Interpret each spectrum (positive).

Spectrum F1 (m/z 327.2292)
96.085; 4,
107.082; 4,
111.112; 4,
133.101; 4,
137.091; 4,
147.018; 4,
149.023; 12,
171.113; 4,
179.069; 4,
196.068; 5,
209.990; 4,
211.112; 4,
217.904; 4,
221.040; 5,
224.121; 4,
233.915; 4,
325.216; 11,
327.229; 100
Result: Tentative composition C22H31O2+. A better scan would help confirm this. Eluted at 7.0 min.

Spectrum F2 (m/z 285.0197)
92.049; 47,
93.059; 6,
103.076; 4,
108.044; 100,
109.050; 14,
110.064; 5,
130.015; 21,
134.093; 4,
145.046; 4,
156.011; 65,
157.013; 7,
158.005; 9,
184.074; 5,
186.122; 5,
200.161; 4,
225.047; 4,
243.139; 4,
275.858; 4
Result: Likely Sulfachloropyridazine, Nc1ccc(S(=O)(=O)Nc2ccc(Cl)nn2)cc1 (C10H9ClN4O2S, [M+H]+). (p = 0.85). Eluted at 3.2 min.
Chance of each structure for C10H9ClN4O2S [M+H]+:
- Sulfachloropyridazine, Nc1ccc(S(=O)(=O)Nc2ccc(Cl)nn2)cc1 (85%)
- Sulfaclozine, Nc1ccc(S(=O)(=O)Nc2cncc(Cl)n2)cc1 (5%)
- not listed (10%)
Peak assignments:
- m/z 92.049 C6H6N+ loss of C4H4ClN3O2S
- m/z 108.044 C6H6NO+ loss of C4H4ClN3OS
- m/z 130.015 C4H5ClN3+ loss of C6H5NO2S
- m/z 156.011 C6H6NO2S+ loss of C4H4ClN3

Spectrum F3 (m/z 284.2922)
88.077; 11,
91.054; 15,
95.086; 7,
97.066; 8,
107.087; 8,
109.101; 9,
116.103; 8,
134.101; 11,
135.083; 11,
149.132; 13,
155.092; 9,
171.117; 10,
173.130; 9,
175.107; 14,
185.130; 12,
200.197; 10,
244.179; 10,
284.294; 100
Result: Tentative composition C18H38NO+. A better scan would help confirm this. Eluted at 8.8 min.

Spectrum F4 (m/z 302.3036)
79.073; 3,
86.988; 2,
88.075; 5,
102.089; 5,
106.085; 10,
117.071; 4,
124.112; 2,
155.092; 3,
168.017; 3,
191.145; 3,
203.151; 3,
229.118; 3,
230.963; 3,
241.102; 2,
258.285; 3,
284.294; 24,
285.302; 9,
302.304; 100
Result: Tentative composition C18H40NO2+. (p = 0.86). Eluted at 6.0 min.
Peak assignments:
- m/z 88.075 C4H10NO+
- m/z 106.085 C4H12NO2+ loss of C14H28
- m/z 124.112 C8H14N+ loss of C10H26O2
- m/z 284.294 C18H38NO+ loss of H2O
- m/z 302.304 C18H40NO2+ (precursor)

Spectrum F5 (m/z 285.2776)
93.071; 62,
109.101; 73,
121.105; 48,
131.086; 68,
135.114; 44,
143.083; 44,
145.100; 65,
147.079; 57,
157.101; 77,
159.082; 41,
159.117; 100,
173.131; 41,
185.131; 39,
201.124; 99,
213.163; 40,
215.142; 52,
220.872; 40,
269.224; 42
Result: Tentative composition C18H37O2+. A better scan would help confirm this. Eluted at 7.8 min.

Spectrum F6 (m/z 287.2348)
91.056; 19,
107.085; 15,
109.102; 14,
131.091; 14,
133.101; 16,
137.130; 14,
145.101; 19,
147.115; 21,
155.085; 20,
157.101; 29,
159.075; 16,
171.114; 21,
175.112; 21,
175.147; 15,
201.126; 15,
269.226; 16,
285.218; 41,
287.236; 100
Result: Tentative composition C20H31O+. (p = 0.68). Eluted at 8.2 min.
Peak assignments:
- m/z 91.056 C7H7+ loss of C13H24O
- m/z 107.085 C8H11+ loss of C12H20O
- m/z 109.102 C8H13+ loss of C12H18O
- m/z 133.101 C10H13+ loss of C10H18O
- m/z 145.101 C11H13+ loss of C9H18O
- m/z 155.085 C12H11+ loss of C8H20O
- m/z 157.101 C12H13+ loss of C8H18O
- m/z 175.112 C12H15O+ loss of C8H16
- m/z 175.147 C13H19+ loss of C7H12O
- m/z 201.126 C14H17O+ loss of C6H14
- m/z 269.226 C20H29+ loss of H2O
- m/z 287.236 C20H31O+ (precursor)

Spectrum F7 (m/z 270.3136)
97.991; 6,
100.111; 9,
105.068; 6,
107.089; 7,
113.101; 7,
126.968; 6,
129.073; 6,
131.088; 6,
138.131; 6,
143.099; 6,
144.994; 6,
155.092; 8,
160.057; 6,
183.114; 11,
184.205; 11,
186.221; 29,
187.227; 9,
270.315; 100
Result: Tentative composition C18H40N+. Eluted at 6.2 min.

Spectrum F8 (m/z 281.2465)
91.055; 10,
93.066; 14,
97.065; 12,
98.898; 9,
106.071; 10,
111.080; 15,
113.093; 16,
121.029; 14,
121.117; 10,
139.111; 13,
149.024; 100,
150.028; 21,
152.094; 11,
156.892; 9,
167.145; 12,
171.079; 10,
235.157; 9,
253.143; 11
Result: Tentative composition C18H33O2+. A better scan would help confirm this. Some main peaks are unassigned, so the spectrum may be mixed. Eluted at 7.4 min.

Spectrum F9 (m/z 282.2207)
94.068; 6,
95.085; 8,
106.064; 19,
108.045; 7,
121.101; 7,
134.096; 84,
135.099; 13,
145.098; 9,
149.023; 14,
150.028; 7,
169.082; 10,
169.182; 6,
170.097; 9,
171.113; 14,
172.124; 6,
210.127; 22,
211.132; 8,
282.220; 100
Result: Likely DBDPA, CC(C)(C)c1ccc(Nc2ccc(C(C)(C)C)cc2)cc1 or a close isomer (C20H27N, [M+H]+). (p = 0.75). Eluted at 8.5 min.
Chance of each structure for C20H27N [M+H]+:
- DBDPA, CC(C)(C)c1ccc(Nc2ccc(C(C)(C)C)cc2)cc1 (43%)
- N-phenyl-4-(2,4,4-trimethylpentan-2-yl)aniline, CC(C)(C)CC(C)(C)c1ccc(Nc2ccccc2)cc1 (20%)
- not listed (37%)
Peak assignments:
- m/z 95.085 C7H11+ loss of C13H17N
- m/z 106.064 C7H8N+ loss of C13H20
- m/z 121.101 C9H13+ loss of C11H15N
- m/z 134.096 C9H12N+ loss of C11H16
- m/z 170.097 C12H12N+ loss of C8H16
- m/z 210.127 C15H16N+ loss of C5H12
- m/z 282.220 C20H28N+ (precursor)

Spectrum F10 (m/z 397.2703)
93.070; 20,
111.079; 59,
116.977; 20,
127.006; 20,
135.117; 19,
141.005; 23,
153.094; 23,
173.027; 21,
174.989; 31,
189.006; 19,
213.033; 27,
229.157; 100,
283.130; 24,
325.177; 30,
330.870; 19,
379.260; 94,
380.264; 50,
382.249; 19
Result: Mass differences fit H2O to 379.260. Formula candidates: C21H37N2O5+ (score 0.57, explains 74%). If right, neutral C21H36N2O5, [M+H]+. Assuming C21H37N2O5+: main product ions: 379.260 C21H35N2O4+, 325.177 C16H25N2O5+, 283.130 C13H19N2O5+, 229.157 C11H21N2O3+, 135.117 C10H15+, 111.079 C7H11O+, 93.070 C7H9+. Eluted at 8.7 min.

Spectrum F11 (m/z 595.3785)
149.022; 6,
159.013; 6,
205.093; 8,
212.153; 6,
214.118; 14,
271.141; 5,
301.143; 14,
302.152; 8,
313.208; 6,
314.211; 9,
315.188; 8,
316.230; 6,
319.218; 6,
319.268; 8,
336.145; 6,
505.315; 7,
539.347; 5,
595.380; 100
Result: [M+Na]+ of C31H56O9; best candidate, uncertain: CCCCCCCCCc1ccc(OCCOCCOCCOCCOCCOCCOCCOCCO)cc1. Another ion of the same compound would help confirm this. (p = 0.61). Eluted at 7.2 min.
Peak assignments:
- m/z 159.013 C2H7O8+
- m/z 271.141 C10H23O8+
- m/z 595.380 C31H56NaO9+ (precursor)

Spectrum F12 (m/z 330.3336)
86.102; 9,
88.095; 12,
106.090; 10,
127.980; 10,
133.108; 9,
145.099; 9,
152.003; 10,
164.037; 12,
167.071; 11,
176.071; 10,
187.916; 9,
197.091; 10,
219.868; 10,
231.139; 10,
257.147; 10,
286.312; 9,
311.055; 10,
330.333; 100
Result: Tentative composition C20H44NO2+. A better scan would help confirm this. Eluted at 6.6 min.

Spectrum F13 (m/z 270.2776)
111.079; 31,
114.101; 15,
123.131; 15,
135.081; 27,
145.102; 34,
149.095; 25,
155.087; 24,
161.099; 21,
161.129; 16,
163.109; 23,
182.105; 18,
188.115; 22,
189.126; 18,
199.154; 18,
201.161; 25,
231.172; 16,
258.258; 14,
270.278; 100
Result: Tentative composition C17H36NO+. A better scan would help confirm this. Some main peaks are unassigned, so the spectrum may be mixed. Eluted at 8.3 min.

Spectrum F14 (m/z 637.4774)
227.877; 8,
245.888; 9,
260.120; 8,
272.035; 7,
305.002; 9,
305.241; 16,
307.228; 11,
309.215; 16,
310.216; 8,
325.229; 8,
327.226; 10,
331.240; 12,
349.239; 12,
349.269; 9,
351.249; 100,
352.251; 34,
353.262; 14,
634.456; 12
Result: Formula candidates: C36H65N2O7+ (score 0.15, explains 80%). Eluted at 8.1 min.

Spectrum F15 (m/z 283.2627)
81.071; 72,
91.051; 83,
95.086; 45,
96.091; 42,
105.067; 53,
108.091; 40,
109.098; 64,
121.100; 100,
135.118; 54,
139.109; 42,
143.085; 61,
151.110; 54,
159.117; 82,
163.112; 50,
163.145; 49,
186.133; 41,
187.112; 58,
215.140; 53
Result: Ion formula C18H35O2+; adduct and structure open. Some main peaks are unassigned, so the spectrum may be mixed. Eluted at 8.0 min.

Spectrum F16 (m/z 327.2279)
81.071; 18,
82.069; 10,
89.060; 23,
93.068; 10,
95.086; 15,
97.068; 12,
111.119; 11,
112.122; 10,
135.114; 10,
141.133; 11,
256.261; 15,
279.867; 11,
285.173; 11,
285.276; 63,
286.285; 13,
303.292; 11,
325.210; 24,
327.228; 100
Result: Ion formula C20H32NaO2+; adduct and structure open. Another ion of the same compound would help confirm this. Eluted at 7.9 min.

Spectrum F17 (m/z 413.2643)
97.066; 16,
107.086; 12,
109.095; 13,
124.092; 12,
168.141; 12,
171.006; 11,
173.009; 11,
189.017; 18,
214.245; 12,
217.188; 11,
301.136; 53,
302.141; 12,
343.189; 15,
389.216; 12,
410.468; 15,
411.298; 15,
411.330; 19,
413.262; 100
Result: Tentative composition C24H38NaO4+. A better scan would help confirm this. Some main peaks are unassigned, so the spectrum may be mixed. Eluted at 8.6 min.

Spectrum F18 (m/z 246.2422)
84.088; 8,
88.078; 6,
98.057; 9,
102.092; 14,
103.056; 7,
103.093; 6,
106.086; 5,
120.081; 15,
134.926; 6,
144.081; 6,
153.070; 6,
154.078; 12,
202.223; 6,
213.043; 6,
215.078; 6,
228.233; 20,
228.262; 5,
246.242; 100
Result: Tentative composition C14H32NO2+. Eluted at 4.6 min.

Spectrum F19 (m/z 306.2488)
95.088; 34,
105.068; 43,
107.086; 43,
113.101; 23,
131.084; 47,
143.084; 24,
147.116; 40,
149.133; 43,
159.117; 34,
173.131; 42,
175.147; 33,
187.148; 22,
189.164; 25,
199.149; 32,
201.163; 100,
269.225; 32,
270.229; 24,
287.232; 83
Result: Tentative composition C20H33O2+. The selected precursor is its M+1 isotope peak. (p = 0.76). Eluted at 7.3 min.

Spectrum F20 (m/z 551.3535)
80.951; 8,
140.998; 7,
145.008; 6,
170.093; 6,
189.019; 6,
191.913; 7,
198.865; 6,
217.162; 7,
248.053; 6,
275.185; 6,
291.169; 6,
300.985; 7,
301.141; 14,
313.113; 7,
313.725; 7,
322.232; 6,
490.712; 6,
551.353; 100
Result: Tentative composition C29H52NaO8+. Another ion of the same compound would help confirm this. Eluted at 7.2 min.

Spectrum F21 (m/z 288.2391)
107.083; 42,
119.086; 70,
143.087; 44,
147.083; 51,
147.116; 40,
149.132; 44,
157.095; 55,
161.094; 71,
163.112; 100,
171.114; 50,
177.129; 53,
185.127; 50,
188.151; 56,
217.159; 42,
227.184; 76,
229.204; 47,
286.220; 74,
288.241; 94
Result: Tentative composition C20H31O+. The selected precursor is its M+1 isotope peak. Eluted at 8.2 min.

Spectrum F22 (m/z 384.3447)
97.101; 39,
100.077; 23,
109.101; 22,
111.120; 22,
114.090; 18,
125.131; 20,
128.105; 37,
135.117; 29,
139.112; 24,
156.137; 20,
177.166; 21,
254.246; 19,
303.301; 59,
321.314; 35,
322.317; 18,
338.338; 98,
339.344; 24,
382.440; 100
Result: Ion formula C23H46NO3+; adduct and structure open. A better scan would help confirm this. Eluted at 8.7 min.

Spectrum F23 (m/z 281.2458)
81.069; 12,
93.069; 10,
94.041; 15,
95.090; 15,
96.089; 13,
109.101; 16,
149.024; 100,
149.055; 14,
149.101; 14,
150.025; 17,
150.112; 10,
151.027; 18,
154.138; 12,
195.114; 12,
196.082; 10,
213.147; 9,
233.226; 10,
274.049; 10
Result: Tentative composition C18H33O2+. A better scan would help confirm this. Some main peaks are unassigned, so the spectrum may be mixed. Eluted at 7.9 min.

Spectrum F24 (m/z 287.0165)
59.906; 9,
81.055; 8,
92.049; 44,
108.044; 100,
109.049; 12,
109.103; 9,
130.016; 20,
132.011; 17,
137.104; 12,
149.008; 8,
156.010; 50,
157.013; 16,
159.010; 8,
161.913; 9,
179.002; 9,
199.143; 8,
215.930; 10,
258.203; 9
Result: Not annotated. Eluted at 3.3 min.

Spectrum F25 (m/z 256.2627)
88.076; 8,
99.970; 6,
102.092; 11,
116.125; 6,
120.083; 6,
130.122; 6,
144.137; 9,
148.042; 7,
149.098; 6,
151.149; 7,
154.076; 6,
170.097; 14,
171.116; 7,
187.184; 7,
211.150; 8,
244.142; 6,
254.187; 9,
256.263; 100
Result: Tentative composition C16H34NO+. A better scan would help confirm this. Eluted at 8.0 min.

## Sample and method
MS platform: maXis
Run type: blank
Data set: Cave Bacteria Metabolic Profiling
